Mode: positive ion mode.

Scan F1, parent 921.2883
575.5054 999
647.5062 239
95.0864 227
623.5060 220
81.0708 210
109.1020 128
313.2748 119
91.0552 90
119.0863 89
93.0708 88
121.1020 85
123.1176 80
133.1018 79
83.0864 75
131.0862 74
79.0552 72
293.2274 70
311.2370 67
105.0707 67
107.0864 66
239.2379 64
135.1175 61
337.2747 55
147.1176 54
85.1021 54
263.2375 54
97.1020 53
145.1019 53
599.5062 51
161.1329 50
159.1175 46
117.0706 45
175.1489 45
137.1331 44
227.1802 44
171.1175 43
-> Fragments with one fitting formula: 147.1176 C11H15+, 145.1019 C11H13+, 135.1175 C10H15+, 133.1018 C10H13+, 131.0862 C10H11+, 123.1176 C9H15+, 119.0863 C9H11+, 109.1020 C8H13+, 107.0864 C8H11+, 105.0707 C8H9+, 97.1020 C7H13+, 95.0864 C7H11+, 93.0708 C7H9+, 91.0552 C7H7+, 85.1021 C6H13+, 83.0864 C6H11+, 81.0708 C6H9+, 79.0552 C6H7+. The spectrum may be mixed. tR 16.3 min. Collision energy 25.

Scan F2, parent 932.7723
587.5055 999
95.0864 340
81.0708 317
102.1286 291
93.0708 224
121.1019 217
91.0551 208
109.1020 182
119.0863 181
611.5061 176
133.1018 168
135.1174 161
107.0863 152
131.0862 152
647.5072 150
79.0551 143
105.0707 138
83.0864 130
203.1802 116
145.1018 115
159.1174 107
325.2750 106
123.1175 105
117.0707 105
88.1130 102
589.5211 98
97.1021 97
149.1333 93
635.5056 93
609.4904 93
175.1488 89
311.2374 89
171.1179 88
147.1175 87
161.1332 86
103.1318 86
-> Ion formula C60H102NO6+; adduct and structure open. tR 16.1 min. Collision energy 25.
Fragment ions: 79.0551 = C6H7+ | 81.0708 = C6H9+ | 83.0864 = C6H11+ | 91.0551 = C7H7+ | 93.0708 = C7H9+ | 95.0864 = C7H11+ | 97.1021 = C7H13+ | 105.0707 = C8H9+ | 107.0863 = C8H11+ | 109.1020 = C8H13+ | 117.0707 = C9H9+ | 119.0863 = C9H11+ | 123.1175 = C9H15+ | 131.0862 = C10H11+ | 133.1018 = C10H13+ | 135.1174 = C10H15+ | 145.1018 = C11H13+ | 147.1175 = C11H15+ | 149.1333 = C11H17+ | 159.1174 = C12H15+ | 161.1332 = C12H17+ | 171.1179 = C13H15+ | 175.1488 = C13H19+ | 203.1802 = C15H23+ | 609.4904 = C40H65O4+ | 611.5061 = C40H67O4+ | 647.5072 = C43H67O4+

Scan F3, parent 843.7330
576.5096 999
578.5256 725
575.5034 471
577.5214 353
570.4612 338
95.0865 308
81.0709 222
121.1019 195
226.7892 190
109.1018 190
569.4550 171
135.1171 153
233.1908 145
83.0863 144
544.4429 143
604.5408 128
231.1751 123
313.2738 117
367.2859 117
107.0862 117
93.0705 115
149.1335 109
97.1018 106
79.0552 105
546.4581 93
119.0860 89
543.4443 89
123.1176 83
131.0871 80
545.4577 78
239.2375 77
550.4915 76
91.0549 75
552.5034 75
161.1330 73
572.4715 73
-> Tentative composition C53H96NO6+. What was isolated is the M+1 isotope of that ion. tR 16.1 min. Collision energy 25.

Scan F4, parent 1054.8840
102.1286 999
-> Tentative composition C67H117NNaO6+. This ion alone may not settle the call. tR 16.1 min. Collision energy 25.
Fragment ions: 102.1286 = C6H16N+

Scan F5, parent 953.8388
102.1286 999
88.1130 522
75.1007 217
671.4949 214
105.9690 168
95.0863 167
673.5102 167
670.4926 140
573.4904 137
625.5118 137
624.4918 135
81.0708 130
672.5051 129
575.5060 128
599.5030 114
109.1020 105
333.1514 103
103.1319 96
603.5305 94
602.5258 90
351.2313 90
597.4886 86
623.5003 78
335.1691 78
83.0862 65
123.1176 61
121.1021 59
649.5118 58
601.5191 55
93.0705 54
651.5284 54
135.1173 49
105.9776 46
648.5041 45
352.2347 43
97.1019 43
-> Tentative composition C61H110NO6+. What was isolated is the M+1 isotope of that ion. tR 16.2 min. Collision energy 25.

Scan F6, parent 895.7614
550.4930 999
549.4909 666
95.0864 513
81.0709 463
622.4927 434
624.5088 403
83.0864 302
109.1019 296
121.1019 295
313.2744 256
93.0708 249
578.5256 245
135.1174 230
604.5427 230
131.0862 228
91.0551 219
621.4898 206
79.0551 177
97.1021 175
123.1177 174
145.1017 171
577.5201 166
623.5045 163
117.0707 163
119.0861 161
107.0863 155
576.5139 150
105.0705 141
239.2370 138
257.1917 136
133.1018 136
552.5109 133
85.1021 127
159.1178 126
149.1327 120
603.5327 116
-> Ion formula C57H100NO6+; adduct and structure open. What was isolated is the M+1 isotope of that ion. tR 16.3 min. Collision energy 25.

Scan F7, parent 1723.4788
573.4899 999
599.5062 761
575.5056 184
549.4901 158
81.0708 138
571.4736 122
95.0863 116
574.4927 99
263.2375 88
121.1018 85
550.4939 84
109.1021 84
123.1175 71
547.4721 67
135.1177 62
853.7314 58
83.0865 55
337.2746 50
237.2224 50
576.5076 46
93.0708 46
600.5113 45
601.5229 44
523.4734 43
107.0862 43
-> Ion formula C110H196NO12+; adduct and structure open. This ion alone may not settle the call. Much of the strong signal is not assigned to this ion. tR 16.1 min. Collision energy 25.

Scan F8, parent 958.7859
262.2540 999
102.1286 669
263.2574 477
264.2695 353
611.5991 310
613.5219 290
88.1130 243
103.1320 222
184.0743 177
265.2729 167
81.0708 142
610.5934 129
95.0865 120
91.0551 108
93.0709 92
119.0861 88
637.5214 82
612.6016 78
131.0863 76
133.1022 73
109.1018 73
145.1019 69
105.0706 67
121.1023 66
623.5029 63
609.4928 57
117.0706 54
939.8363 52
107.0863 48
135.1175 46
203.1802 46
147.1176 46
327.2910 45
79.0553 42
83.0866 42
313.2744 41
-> Tentative composition C62H104NO6+. This scan alone may not settle the call. tR 16.2 min. Collision energy 25.

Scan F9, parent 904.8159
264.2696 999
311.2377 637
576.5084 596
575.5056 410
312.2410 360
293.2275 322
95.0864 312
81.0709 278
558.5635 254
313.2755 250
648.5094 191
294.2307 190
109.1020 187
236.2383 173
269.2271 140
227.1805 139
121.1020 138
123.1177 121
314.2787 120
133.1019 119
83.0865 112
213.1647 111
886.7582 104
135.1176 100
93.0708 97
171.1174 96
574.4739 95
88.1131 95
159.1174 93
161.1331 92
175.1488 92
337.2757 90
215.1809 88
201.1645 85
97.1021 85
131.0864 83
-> Fragments with one fitting formula: 161.1331 C12H17+, 135.1176 C10H15+, 133.1019 C10H13+, 131.0864 C10H11+, 123.1177 C9H15+, 109.1020 C8H13+, 97.1021 C7H13+, 95.0864 C7H11+, 93.0708 C7H9+, 88.1131 C5H14N+, 83.0865 C6H11+, 81.0709 C6H9+. The spectrum may be mixed. tR 16.3 min. Collision energy 25.

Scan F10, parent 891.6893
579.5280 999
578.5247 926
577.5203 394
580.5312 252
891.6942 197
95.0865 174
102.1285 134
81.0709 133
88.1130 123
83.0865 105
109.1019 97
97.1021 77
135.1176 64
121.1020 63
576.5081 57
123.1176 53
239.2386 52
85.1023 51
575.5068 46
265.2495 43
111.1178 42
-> Tentative composition C55H96KO6+. This ion alone may not settle the call. tR 16.2 min. Collision energy 25.

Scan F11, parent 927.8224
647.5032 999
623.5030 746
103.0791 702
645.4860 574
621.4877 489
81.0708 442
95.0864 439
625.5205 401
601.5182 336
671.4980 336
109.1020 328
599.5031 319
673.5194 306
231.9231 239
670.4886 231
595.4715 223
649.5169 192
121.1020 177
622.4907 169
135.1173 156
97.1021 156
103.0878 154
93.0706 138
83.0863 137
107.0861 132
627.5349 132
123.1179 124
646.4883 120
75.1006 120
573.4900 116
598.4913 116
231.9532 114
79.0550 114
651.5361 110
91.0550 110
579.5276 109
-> Ion formula C59H108NO6+; adduct and structure open. What was isolated is the M+1 isotope of that ion. The spectrum may be mixed. tR 16.3 min. Collision energy 25.

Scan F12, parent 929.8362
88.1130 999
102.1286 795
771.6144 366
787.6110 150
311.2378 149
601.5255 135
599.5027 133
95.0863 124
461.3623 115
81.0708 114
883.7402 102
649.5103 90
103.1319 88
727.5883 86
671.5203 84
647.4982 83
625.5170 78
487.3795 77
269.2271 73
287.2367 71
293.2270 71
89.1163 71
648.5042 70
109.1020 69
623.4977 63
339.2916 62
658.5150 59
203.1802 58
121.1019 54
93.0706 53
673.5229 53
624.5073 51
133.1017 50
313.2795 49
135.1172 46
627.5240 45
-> Fragments with one fitting formula: 109.1020 C8H13+, 102.1286 C6H16N+, 95.0863 C7H11+, 93.0706 C7H9+, 88.1130 C5H14N+, 81.0708 C6H9+. tR 16.3 min. Collision energy 25.

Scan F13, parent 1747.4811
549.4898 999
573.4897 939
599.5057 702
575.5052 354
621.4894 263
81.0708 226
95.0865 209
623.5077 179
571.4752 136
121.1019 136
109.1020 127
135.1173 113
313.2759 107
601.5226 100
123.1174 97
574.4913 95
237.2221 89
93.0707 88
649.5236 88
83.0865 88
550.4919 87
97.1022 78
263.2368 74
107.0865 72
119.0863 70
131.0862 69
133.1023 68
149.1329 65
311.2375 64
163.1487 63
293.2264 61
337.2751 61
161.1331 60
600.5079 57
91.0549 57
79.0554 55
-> Tentative composition C112H196NO12+. This ion alone may not settle the call. Much of the strong signal is not assigned to this ion. tR 16.2 min. Collision energy 25.

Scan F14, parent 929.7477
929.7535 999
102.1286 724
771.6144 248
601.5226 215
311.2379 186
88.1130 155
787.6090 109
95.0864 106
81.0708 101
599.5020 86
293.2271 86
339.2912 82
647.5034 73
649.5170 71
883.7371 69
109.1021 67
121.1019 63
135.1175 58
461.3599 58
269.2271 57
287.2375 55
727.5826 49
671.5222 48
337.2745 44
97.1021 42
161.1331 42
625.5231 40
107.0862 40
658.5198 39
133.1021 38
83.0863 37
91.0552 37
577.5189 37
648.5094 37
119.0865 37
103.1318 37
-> Fragments with one fitting formula: 135.1175 C10H15+, 133.1021 C10H13+, 119.0865 C9H11+, 109.1021 C8H13+, 107.0862 C8H11+, 102.1286 C6H16N+, 97.1021 C7H13+, 95.0864 C7H11+, 91.0552 C7H7+, 88.1130 C5H14N+, 83.0863 C6H11+, 81.0708 C6H9+. The spectrum may be mixed. tR 16.3 min. Collision energy 25.

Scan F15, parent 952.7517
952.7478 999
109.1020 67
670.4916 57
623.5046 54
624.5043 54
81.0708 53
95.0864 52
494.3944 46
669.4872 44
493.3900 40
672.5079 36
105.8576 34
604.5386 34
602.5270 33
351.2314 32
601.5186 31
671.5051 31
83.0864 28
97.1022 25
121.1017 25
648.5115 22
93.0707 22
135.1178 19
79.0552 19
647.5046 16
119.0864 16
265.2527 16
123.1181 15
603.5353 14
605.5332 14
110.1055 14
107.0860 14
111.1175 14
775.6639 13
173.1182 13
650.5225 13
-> Tentative composition C61H100NaO6+. tR 16.2 min. Collision energy 25.

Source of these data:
Mass spectrometer: Thermo Q Exactive Plus Orbitrap
Sample: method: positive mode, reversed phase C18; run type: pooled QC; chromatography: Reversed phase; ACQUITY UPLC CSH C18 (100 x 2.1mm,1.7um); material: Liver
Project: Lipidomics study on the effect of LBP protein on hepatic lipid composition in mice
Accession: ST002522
